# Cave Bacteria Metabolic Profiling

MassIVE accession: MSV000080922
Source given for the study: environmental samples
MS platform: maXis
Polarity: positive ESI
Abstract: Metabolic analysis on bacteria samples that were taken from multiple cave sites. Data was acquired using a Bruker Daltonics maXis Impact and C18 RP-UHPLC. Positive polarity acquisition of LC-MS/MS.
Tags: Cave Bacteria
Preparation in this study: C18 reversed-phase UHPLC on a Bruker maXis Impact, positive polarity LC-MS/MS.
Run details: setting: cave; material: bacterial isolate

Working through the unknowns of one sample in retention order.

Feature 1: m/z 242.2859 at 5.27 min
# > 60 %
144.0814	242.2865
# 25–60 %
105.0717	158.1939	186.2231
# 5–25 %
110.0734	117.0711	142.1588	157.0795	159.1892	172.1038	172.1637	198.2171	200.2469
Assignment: Ion formula probably C16H36N+. This scan alone may not settle the call. Some main peaks are unassigned, so the spectrum may be mixed.

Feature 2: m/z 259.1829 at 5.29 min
# > 60 %
144.0821 [C10H10N+]
# 5–25 %
84.9608	95.0886	100.0817	117.0709 [C9H9+]	143.0762	145.0625	145.0849	155.0661
# ≤ 5 %
77.8759	109.0643 [C7H9O+]	113.9484	130.9977	195.1164 [C15H15+]
Assignment: Tentatively tryptamine-C6:0, CCCCCC(=O)NCCc1c[nH]c2ccccc12 or a related isomer (C16H22N2O, [M+H]+). Likely class: Indoles and derivatives. (p = 0.57).
Candidates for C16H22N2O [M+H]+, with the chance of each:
- tryptamine-C6:0, CCCCCC(=O)NCCc1c[nH]c2ccccc12 0.21
- something else 0.79

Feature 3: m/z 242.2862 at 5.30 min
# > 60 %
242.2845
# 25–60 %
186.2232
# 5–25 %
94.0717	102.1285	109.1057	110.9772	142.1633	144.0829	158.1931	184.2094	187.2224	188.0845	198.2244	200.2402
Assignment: Ion formula probably C16H36N+.

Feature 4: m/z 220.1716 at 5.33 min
# > 60 %
105.0711 [C8H9+]
# 5–25 %
79.0583	103.0550 [C8H7+]	106.0742
# ≤ 5 %
47.0048	80.0607	81.0725	101.9635	104.9843	105.0393	122.1001	163.0415	174.9896	220.1696 [C14H22NO+ (precursor)]
Assignment: Ion formula probably C14H22NO+. This scan alone may not settle the call. (p = 0.81)

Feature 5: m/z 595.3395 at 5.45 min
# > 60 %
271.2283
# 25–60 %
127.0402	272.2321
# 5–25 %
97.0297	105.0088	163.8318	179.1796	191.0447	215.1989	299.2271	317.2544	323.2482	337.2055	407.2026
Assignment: No confident formula. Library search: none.

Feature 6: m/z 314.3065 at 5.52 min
# > 60 %
268.3006 [C18H38N+]	314.3058 [C19H40NO2+ (precursor)]
# 25–60 %
184.2060 [C12H26N+]
# 5–25 %
101.0680	128.1417 [C8H18N+]	133.0603	186.2218 [C12H28N+]	198.2198 [C13H28N+]	200.2032 [C12H26NO+]	269.3035
# ≤ 5 %
93.0714 [C7H9+]	153.0933	161.0951	256.2852
Assignment: Ion formula probably C19H40NO2+. Likely class: Carboxylic acids and derivatives. (p = 0.57)

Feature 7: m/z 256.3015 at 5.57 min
# > 60 %
256.3009 [C17H38N+ (precursor)]
# 25–60 %
144.1757 [C9H22N+]
# ≤ 5 %
56.0065	61.0605	105.8515	120.1082	125.0642	136.9303	142.9449	145.1708	146.1809	153.0344	186.2212 [C12H28N+]	242.0820
Assignment: Ion formula probably C17H38N+. (p = 0.50)

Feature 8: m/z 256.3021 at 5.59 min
# > 60 %
256.3008 [C17H38N+ (precursor)]
# 25–60 %
144.1758 [C9H22N+]
# ≤ 5 %
93.0696	97.9943	102.1360	105.0696	134.0704	142.1614	145.1774	146.1858	159.0882	186.2219 [C12H28N+]	187.2243	197.1225
Assignment: Ion formula probably C17H38N+. This scan alone may not settle the call. (p = 0.85)

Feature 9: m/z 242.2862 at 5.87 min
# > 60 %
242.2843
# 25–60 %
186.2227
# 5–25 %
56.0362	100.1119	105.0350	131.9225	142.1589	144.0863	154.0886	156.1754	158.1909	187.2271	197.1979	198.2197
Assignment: Ion formula probably C16H36N+.

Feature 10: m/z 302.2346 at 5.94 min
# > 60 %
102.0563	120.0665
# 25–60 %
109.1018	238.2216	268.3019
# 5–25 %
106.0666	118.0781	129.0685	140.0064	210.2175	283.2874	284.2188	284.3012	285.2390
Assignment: The ion is C16H32NO4+. This scan alone may not settle the call. Some main peaks are unassigned, so the spectrum may be mixed.

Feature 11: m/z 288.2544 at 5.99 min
# > 60 %
270.2442 [C16H32NO2+]
# 25–60 %
92.0713 [C3H10NO2+]
# 5–25 %
79.0589	95.0863 [C7H11+]	98.9906	110.1055	147.0595	176.9559	187.2282	228.9778	234.9083	271.2450	272.2380	286.3373
Assignment: Ion formula probably C16H34NO3+. (p = 0.88)

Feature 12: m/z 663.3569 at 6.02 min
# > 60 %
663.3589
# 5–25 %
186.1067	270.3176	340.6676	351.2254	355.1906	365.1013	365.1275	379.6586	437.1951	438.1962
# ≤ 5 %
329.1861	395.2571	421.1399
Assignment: Ion formula probably C30H56NaO14+. This ion alone may not settle the call.

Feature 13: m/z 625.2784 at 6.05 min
# > 60 %
299.2600 [C18H35O3+]
# 25–60 %
300.2611
# 5–25 %
81.0711 [C6H9+]	270.3141	478.0074	622.0300	623.0405
# ≤ 5 %
85.0308	95.0859 [C7H11+]	99.0823	109.0984	301.2654	327.2638	540.0115
Assignment: Likely formula C24H50O14P2 ([M+H]+, ion C24H51O14P2+). (p = 0.79).
Candidates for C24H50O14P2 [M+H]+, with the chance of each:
- CCC(C)CCCCCCCCCCC(=O)OCC(O)COP(=O)(O)OCC(O)COP(=O)(O)OCC(O)CO (in silico) 0.09
- CC(C)CCCCCCCCCCCC(=O)OCC(O)COP(=O)(O)OCC(O)COP(=O)(O)OCC(O)CO (in silico) 0.05
- CCCCCCCCCCCCCCC(=O)OCC(O)COP(=O)(O)OCC(O)COP(=O)(O)OCC(O)CO (in silico) 0.04
- something else 0.82

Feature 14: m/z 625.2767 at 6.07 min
# > 60 %
299.2595 [C18H35O3+]
# 5–25 %
243.2317 [C15H31O2+]	270.3146	300.2634	301.2720 [C18H37O3+]	540.0126	622.0359	623.0306
# ≤ 5 %
85.0323	97.0300 [C5H5O2+]	145.0511 [C6H9O4+]	225.2264	239.1627 [C14H23O3+]	477.9938
Assignment: Likely formula C24H50O14P2 ([M+H]+, ion C24H51O14P2+). (p = 0.80).
Candidates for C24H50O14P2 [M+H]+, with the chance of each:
- CCC(C)CCCCCCCCCCC(=O)OCC(O)COP(=O)(O)OCC(O)COP(=O)(O)OCC(O)CO (in silico) 0.09
- CC(C)CCCCCCCCCCCC(=O)OCC(O)COP(=O)(O)OCC(O)COP(=O)(O)OCC(O)CO (in silico) 0.05
- CCCCCCCCCCCCCCC(=O)OCC(O)COP(=O)(O)OCC(O)COP(=O)(O)OCC(O)CO (in silico) 0.04
- something else 0.82

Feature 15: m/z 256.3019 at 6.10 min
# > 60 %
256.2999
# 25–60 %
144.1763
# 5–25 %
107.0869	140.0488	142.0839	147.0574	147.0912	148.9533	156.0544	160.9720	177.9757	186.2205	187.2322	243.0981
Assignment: Ion formula probably C17H38N+. This scan alone may not settle the call.
